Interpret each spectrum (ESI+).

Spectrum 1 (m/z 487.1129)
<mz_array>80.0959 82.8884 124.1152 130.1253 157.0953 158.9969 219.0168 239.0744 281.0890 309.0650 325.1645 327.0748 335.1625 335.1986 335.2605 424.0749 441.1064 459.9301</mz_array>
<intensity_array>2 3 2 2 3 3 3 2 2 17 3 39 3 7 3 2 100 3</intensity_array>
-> Likely metal adduct ion. Estimated probability 0.55. Retention time: 230 s.

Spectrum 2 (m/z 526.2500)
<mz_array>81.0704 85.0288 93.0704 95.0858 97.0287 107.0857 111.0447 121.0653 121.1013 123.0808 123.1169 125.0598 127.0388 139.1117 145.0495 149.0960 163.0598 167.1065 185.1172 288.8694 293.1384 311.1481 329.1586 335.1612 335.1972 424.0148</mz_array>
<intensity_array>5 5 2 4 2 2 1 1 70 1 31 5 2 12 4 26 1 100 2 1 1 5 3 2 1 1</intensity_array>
<assignment>"C6H9+" "C4H5O2+" "" "" "" "" "" "" "C9H13+" "" "C9H15+" "C7H9O2+" "" "C9H15O+" "" "C10H13O+" "" "C10H15O2+" "" "" "" "" "" "" "" ""</assignment>
-> [M+NH4]+ of C22H36O13; a weak lead is CC(=CCOC1OC(CO)C(O)C(O)C1O)CCC=C(C)C(=O)OC1OC(CO)C(O)C(O)C1O or something close to it. Estimated probability 0.51. Retention time: 231 s.
Possible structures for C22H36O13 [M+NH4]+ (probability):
CC(=CCOC1OC(CO)C(O)C(O)C1O)CCC=C(C)C(=O)OC1OC(CO)C(O)C(O)C1O: 0.20
6-O-Oleuropeoylsucrose, CC(C)(O)C1CC=C(C(=O)OCC2OC(OC3(CO)OC(CO)C(O)C3O)C(O)C(O)C2O)CC1: 0.03
other: 0.77

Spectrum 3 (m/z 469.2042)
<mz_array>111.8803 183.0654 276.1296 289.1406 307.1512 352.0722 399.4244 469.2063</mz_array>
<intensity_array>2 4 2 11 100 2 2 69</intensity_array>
<assignment>"" "C9H11O4+" "" "C15H22NaO4+ (loss of C6H12O6)" "C15H24NaO5+ (loss of C6H10O5)" "" "" "precursor"</assignment>
-> [M+Na]+ of C21H34O10; a weak lead is CC(=CCC(COC1OC(CO)C(O)C(O)C1O)C(C)C(=O)O)CC1CC(C)C(=O)O1 or something close to it. Estimated probability 0.60. Retention time: 238 s.
Possible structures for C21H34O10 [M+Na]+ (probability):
CC(=CCC(COC1OC(CO)C(O)C(O)C1O)C(C)C(=O)O)CC1CC(C)C(=O)O1: 0.23
other: 0.77

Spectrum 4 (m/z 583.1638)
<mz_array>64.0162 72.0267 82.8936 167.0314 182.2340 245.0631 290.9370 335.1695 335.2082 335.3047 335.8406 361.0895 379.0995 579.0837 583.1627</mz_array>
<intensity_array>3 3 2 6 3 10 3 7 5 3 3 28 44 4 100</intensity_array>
<assignment>"" "" "" "C6H8NaO4+" "" "C8H14NaO7+" "" "" "" "" "" "C16H18NaO8+" "C16H20NaO9+" "" "precursor"</assignment>
-> [M+Na]+ of C24H32O15; a weak lead is COc1cc(C=CC(=O)OC2C(O)C(CO)OC2(CO)OC2OC(COC(C)=O)C(O)C(O)C2O)ccc1O or something close to it. Class: Cinnamic acids and derivatives. Estimated probability 0.52. Retention time: 239 s.
Possible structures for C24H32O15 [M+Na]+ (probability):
COc1cc(C=CC(=O)OC2C(O)C(CO)OC2(CO)OC2OC(COC(C)=O)C(O)C(O)C2O)ccc1O: 0.18
COc1cc(C=CC(=O)OCC2OC(CO)(OC3OC(COC(C)=O)C(O)C(O)C3O)C(O)C2O)ccc1O: 0.09
COc1cc(C=CC(=O)OC2C(O)C(CO)OC2(CO)OC2OC(CO)C(O)C(O)C2OC(C)=O)ccc1O (in silico): 0.06
other: 0.67

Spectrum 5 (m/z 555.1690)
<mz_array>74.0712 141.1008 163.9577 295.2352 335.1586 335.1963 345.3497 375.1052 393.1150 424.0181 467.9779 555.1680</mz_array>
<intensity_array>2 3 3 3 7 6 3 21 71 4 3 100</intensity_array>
<assignment>"" "" "" "" "" "" "" "C17H20NaO8+ (loss of C6H12O6)" "C17H22NaO9+ (loss of C6H10O5)" "" "" "precursor"</assignment>
-> Tentative composition C23H32NaO14+. Estimated probability 0.89. Retention time: 240 s.

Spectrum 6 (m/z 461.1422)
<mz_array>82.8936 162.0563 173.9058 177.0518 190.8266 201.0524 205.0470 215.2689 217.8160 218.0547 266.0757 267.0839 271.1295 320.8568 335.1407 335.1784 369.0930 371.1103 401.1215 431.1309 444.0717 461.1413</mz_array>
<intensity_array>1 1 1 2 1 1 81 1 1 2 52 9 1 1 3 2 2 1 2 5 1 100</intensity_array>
<assignment>"" "" "" "" "" "" "C9H10NaO4+" "" "" "" "C11H15NaO6+•" "C11H16NaO6+ (loss of C10H10O4)" "" "" "" "" "" "" "" "C20H24NaO9+ (loss of CH2O)" "" "precursor"</assignment>
-> C21H26NaO10+; most likely C21H26O10 as [M+Na]+. No structure assigned. Estimated probability 0.88. Retention time: 242 s.
Possible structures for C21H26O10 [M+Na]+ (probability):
COc1cc(C(=O)C(CO)Oc2c(OC)cc(C(O)C(O)CO)cc2OC)ccc1O (in silico): 0.23
other: 0.77

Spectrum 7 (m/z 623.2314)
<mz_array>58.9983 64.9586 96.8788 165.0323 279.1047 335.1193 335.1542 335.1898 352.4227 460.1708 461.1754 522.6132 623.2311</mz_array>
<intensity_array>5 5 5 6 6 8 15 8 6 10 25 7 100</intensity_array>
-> Tentative composition C28H40NaO14+. This scan alone may not settle the call. Retention time: 248 s.

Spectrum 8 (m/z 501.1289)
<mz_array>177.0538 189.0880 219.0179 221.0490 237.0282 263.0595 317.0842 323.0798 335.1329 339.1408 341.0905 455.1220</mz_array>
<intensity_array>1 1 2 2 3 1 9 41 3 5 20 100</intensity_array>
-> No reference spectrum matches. Ranked ion formulas (unconfirmed): C19H25N4O10S+ (score 0.37, explains 100%). Retention time: 252 s.

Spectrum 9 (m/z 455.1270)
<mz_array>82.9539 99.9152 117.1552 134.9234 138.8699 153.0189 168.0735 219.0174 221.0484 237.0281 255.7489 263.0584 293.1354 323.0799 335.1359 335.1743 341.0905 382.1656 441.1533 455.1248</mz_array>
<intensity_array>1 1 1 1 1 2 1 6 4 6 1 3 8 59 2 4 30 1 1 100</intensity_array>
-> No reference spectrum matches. Ranked ion formulas (unconfirmed): C23H23N2O6S+ (score 0.39, explains 77%). Retention time: 253 s.

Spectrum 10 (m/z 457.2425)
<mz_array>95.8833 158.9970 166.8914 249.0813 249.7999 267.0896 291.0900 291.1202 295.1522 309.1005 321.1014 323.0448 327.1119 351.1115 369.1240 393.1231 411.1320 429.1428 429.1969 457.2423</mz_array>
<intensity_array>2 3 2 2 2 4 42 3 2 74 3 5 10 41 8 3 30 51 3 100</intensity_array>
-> Tentative composition C21H38NaO9+. This scan alone may not settle the call. Some main peaks are unassigned, so the spectrum may be mixed. Retention time: 255 s.

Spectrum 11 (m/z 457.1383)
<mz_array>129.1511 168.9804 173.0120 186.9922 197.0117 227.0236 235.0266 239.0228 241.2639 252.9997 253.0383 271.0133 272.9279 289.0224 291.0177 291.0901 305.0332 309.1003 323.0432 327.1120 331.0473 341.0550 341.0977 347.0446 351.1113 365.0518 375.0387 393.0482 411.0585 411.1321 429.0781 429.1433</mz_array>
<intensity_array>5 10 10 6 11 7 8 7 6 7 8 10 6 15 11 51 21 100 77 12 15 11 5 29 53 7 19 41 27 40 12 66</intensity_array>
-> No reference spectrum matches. Ranked ion formulas (unconfirmed): C18H25N4O8S+ (score 0.18, explains 78%). Losses from the precursor: CO to 429.1433, CH2O2 to 411.1321. Retention time: 256 s.

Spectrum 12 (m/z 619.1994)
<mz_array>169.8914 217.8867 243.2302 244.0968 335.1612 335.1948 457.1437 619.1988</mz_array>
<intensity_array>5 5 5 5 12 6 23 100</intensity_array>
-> Ion formula C28H36NaO14+; adduct and structure open. This scan alone may not settle the call. Retention time: 261 s.

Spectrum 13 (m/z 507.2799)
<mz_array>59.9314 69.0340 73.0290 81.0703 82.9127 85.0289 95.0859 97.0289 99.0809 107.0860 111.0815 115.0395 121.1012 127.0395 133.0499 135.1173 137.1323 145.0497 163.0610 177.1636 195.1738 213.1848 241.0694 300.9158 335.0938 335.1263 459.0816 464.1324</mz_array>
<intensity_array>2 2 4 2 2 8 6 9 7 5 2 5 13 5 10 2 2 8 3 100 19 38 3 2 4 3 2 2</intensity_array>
<assignment>"" "" "" "" "" "C4H5O2+" "C7H11+" "C5H5O2+" "C6H11O+" "C8H11+" "" "C5H7O3+" "C9H13+" "C6H7O3+" "C5H9O4+" "" "" "C6H9O4+" "" "C13H21+" "C13H23O+" "C13H25O2+" "" "" "" "" "" ""</assignment>
-> C24H43O11+; most likely C24H42O11 as [M+H]+. No structure assigned. Class: Prenol lipids. Estimated probability 0.86. Retention time: 262 s.

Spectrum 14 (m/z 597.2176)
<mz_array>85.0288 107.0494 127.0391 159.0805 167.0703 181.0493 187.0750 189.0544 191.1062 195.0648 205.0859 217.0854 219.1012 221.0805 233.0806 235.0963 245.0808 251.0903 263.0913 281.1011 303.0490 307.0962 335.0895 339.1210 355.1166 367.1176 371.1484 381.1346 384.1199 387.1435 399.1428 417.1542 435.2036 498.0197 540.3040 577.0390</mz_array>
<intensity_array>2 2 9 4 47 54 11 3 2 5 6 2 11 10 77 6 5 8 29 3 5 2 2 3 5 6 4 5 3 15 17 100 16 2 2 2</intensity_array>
<assignment>"" "" "C6H7O3+" "C11H11O+" "C9H11O3+" "C9H9O4+" "C12H11O2+" "" "" "C10H11O4+" "C12H13O3+" "" "C13H15O3+" "C12H13O4+" "C13H13O4+" "C13H15O4+" "C14H13O4+" "C13H15O5+" "C14H15O5+" "" "C15H11O7+" "" "" "" "C20H19O6+" "" "" "" "" "C21H23O7+" "C22H23O7+ (loss of C6H14O7)" "C22H25O8+ (loss of C6H12O6)" "C23H31O8+ (loss of C5H6O6)" "" "" ""</assignment>
-> [M+H]+ of C28H36O14; a weak lead is COc1cc(C(=O)C2COC(c3cc(OC)c(OC4OC(CO)C(O)C(O)C4O)c(OC)c3)C2CO)cc(OC)c1O or something close to it. Class: Lignan glycosides. Estimated probability 0.52. Retention time: 263 s.

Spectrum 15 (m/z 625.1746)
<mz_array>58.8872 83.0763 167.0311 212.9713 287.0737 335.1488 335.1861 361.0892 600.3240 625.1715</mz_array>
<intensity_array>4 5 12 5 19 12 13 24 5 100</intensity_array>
<assignment>"" "" "C6H8NaO4+" "" "C10H16NaO8+" "C18H23O6+" "C19H27O5+" "C16H18NaO8+" "" "precursor"</assignment>
-> C26H34NaO16+; most likely C26H34O16 as [M+Na]+. No structure assigned. Estimated probability 0.74. Retention time: 266 s.
Possible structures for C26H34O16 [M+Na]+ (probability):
COc1cc(C=CC(=O)OC2C(O)C(CO)OC2(CO)OC2OC(COC(C)=O)C(OC(C)=O)C(O)C2O)ccc1O (in silico): 0.07
COc1cc(C=CC(=O)OC2C(O)C(CO)OC2(CO)OC2OC(COC(C)=O)C(O)C(OC(C)=O)C2O)ccc1O (in silico): 0.03
other: 0.90

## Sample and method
Sample origin: Rumex scutatus
Instrument: Orbitrap Fusion
Sample: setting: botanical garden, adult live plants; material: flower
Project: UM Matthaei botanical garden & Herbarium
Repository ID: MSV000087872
